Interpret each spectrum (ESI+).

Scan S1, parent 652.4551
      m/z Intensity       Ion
  181.154         6
  255.200         5
  313.274       100 C19H37O3+
  314.278        12
  493.424        10 C31H57O4+
  494.427         4
  650.937         4
-> Tentative composition C33H67NO9P+. Class: Glycerophospholipids. Confidence 0.86. Retention time: 7.7 min.

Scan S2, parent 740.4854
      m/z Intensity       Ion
  203.123         9
  237.218        15
  289.215        96 C19H29O2+
  290.216        17
  327.237        12
  345.241        65 C22H33O3+
  346.243        28
  363.251        14 C22H35O4+
  599.465       100
  600.469        80
-> Tentative composition C40H71NO9P+. Class: Glycerophospholipids. Confidence 0.75. Retention time: 7.7 min.

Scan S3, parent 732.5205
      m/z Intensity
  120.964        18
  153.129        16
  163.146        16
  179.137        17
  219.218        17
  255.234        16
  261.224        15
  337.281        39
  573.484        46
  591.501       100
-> Neutral losses: C2H8NO4P to 591.501. By mass alone: 153.129 C10H17O+. Retention time: 7.9 min.

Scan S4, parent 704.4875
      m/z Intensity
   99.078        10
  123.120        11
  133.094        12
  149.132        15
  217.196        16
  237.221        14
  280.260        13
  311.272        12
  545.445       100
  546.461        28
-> By mass alone: 149.132 C11H17+. Retention time: 7.6 min.

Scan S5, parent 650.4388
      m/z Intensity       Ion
  169.161        47
  197.151        36
  198.160         9
  239.242        14
  240.194         9 C14H26NO2+
  313.263        11
  367.285        64 C22H39O4+
  368.286         9
  509.422       100 C31H57O5+
  510.426        34
-> Tentative composition C33H65NO9P+. Confidence 0.58. Retention time: 7.8 min.
Ranked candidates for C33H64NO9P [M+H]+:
- CCCCCCCCCCCCCCCC(=O)OC(COC(=O)CCCCCCCCCCCNC(C)=O)COP(=O)(O)O, p=0.07
- CCCCCCCCCCCCCCCC(=O)NCCOP(=O)(O)OCC(COC(=O)CCCCC)OC(=O)CCCCC, p=0.05
- CCCCCCCCCCCCCCCC(=O)NCCOP(=O)(O)OCC(COC(=O)CCC)OC(=O)CCCCCCC, p=0.05
- CCCCCCCCCCCCCCCC(=O)NCCOP(=O)(O)OCC(COC(=O)CCCCCCC)OC(=O)CCC, p=0.04
- CCCCCCCCCCCC(=O)OC(COC(=O)CCCCCCCCCCCCCCCNC(C)=O)COP(=O)(O)O, p=0.04
- something else, p=0.75

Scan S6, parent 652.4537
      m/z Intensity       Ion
  136.041        21
  163.149        21 C12H19+
  311.223        33 C18H31O4+
  313.278       100
  314.277        47
  359.222        22 C15H36O7P+
  493.412        28
  614.318        18
  650.421        30
  650.455        16
-> Tentative composition C33H67NO9P+. Confidence 0.71. Retention time: 7.7 min.

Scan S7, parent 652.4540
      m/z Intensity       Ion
  121.105         7
  123.127         5
  163.150        10
  224.200         5 C14H26NO+
  258.250         6
  313.274       100 C19H37O3+
  314.279        21
  393.235         5
  493.420        13
  494.421         8 C30H56NO4+
-> Tentative composition C33H67NO9P+. Class: Glycerophospholipids. Confidence 0.81. Retention time: 7.7 min.

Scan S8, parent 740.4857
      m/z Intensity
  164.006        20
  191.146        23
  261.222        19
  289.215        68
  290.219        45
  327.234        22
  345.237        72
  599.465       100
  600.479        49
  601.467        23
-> Tentative composition C40H71NO9P+. A better scan would help confirm this. Retention time: 7.7 min.

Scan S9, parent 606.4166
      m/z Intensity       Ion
   97.102        14  C7H13+
  155.146        15
  183.178        10
  229.170        11
  277.717         9
  423.281         9
  431.224        12
  465.393       100 C29H53O4+
  466.402        21 C25H57NO4P+
  563.372        10 C29H56O8P+ (loss of C2H5N)
-> Probably PE 26:1, C31H60NO8P, as [M+H]+. A better scan would help confirm this. Confidence 0.83. Retention time: 7.7 min.

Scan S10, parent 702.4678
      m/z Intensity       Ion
  125.094        21
  141.128        18 C9H17O+
  155.108        34 C9H15O2+
  223.206        29 C15H27O+
  251.201        23 C16H27O2+
  311.255        18
  325.239        18 C19H33O4+
  561.452       100 C35H61O5+
  562.455        33
  563.450        18
-> Probably PE 32:3;O, C37H68NO9P, as [M+H]+. Confidence 0.75. Retention time: 7.7 min.

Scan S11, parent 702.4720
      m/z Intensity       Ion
   99.085        20
  141.127        56 C9H17O+
  155.106        96 C9H15O2+
  223.206        79 C15H27O+
  224.207        28
  269.214        26
  311.259        41 C19H35O3+
  545.456        39 C35H61O4+
  561.450       100 C35H61O5+
  562.452        39
-> Probably PE 32:3;O, C37H68NO9P, as [M+H]+. A better scan would help confirm this. Confidence 0.70. Retention time: 7.7 min.

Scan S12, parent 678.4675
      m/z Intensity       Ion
   95.085        20  C7H11+
  109.103        12
  209.194        12
  311.258        44 C19H35O3+
  312.254        18 C18H34NO3+
  519.440       100 C33H59O4+
  520.443        17
  535.417        19
  537.443        20 C33H62O3P+
  538.456        21 C29H65NO5P+
-> Probably PS O-29:1, C35H68NO9P, as [M+H]+. A better scan would help confirm this. Confidence 0.70. Retention time: 7.6 min.

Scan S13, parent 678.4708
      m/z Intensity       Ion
  191.181        15 C14H23+
  237.228        23
  281.208        18
  283.225        43
  311.258        68 C19H35O3+
  312.260        61
  519.440       100 C33H59O4+
  520.440        34
  537.449        55 C33H61O5+
  538.455        19
-> Probably PS O-29:1, C35H68NO9P, as [M+H]+. A better scan would help confirm this. Confidence 0.70. Retention time: 7.6 min.

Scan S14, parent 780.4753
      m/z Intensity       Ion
  115.978        12
  158.963        10
  403.053        12
  499.357        10
  561.031        15
  611.919        10
  639.458       100 C38H64NaO6+
  640.455        18
  722.690        11
  780.484        20 precursor
-> Tentative composition C40H72NNaO10P+. Retention time: 7.6 min.

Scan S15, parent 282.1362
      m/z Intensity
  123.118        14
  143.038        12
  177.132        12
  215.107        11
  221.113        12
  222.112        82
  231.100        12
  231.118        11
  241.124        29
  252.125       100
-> Neutral losses: CH2O to 252.125. By mass alone: 123.118 C9H15+. Retention time: 7.2 min.

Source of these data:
Sample origin: Vibrio mediterranei
Mass spectrometer: maXis
Material: bacterial culture
Method: C18 reversed phase, ESI positive, maXis Q-TOF
Treatment: monoculture
Setting: 20 °C
Dataset: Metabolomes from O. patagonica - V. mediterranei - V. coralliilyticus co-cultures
